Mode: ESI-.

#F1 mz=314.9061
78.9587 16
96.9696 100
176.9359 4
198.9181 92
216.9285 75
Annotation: Reads as inorganic or metal-containing ion.

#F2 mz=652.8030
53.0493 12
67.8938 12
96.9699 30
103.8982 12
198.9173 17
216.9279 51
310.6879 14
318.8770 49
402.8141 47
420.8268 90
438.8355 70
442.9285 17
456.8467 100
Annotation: Reads as inorganic or metal-containing ion.

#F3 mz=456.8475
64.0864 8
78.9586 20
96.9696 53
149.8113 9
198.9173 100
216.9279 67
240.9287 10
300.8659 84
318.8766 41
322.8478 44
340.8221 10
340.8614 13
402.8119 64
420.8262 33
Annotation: Reads as inorganic or metal-containing ion.

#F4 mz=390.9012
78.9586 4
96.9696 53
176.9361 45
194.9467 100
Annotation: Reads as inorganic or metal-containing ion.

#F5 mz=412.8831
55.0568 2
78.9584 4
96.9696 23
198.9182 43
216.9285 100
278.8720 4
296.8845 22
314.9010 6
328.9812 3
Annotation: Reads as inorganic or metal-containing ion.

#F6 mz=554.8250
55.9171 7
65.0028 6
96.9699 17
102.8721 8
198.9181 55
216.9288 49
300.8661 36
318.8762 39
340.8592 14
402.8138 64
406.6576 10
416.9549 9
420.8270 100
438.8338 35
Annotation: Reads as inorganic or metal-containing ion.

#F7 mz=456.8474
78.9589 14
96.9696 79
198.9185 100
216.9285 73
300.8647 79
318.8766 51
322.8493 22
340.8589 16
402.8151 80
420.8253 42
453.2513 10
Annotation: Reads as inorganic or metal-containing ion.

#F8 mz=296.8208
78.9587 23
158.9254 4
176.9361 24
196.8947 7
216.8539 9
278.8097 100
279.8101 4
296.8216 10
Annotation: Reads as inorganic or metal-containing ion.

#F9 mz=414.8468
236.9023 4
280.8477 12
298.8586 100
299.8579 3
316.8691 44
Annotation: Reads as inorganic or metal-containing ion.

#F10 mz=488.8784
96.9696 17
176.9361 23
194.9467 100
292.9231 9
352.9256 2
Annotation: Reads as inorganic or metal-containing ion.

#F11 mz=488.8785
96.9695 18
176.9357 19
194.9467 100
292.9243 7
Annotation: Reads as inorganic or metal-containing ion.

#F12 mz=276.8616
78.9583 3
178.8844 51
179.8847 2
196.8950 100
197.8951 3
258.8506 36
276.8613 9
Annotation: Reads as inorganic or metal-containing ion.

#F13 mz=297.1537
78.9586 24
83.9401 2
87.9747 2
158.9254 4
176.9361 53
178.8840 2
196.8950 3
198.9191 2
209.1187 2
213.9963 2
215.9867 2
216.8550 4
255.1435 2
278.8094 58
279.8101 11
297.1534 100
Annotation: Reads as inorganic or metal-containing ion.

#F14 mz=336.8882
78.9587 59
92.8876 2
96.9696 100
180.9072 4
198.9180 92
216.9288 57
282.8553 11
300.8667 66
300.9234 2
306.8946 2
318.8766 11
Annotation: Reads as inorganic or metal-containing ion.

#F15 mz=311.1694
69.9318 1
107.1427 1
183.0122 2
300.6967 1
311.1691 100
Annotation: Tentative composition C17H27O3S-.

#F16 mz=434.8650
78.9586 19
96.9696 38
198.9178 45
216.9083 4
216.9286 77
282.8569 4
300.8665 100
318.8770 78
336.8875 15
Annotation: Reads as inorganic or metal-containing ion.

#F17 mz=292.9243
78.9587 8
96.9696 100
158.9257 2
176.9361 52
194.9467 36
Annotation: Reads as inorganic or metal-containing ion.

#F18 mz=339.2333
54.9349 2
90.0680 3
163.1130 86 C11H15O-
282.3328 3
336.1604 3
339.2335 100 C23H31O2- (precursor)
Annotation: Likely 2,2`-Methylenebis(6-tert-butyl-p-cresol), Cc1cc(Cc2cc(C)cc(C(C)(C)C)c2O)c(O)c(C(C)(C)C)c1 or a close isomer (C23H32O2, [M-H]-).
Ranked candidates for C23H32O2 [M-H]-: 2,2`-Methylenebis(6-tert-butyl-p-cresol), Cc1cc(Cc2cc(C)cc(C(C)(C)C)c2O)c(O)c(C(C)(C)C)c1, p=44%; Cc1cc(O)c(C(C)(C)C)cc1Cc1cc(C(C)(C)C)c(O)cc1C, p=5%; Cc1ccc(Cc2ccc(C)c(C(C)(C)C)c2O)c(O)c1C(C)(C)C, p=4%; something else, p=47%

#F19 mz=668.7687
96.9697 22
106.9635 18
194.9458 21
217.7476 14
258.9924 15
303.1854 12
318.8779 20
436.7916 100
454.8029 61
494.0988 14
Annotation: Reads as inorganic or metal-containing ion.

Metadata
Source: Homo sapiens
MS platform: Thermo Q Exactive Orbitrap
Method: negative polarity, reversed-phase C18
Strain: LNCaP AI
Extract: butanol-methanol (1:1)
Material: LNCaP AI cells
Sample: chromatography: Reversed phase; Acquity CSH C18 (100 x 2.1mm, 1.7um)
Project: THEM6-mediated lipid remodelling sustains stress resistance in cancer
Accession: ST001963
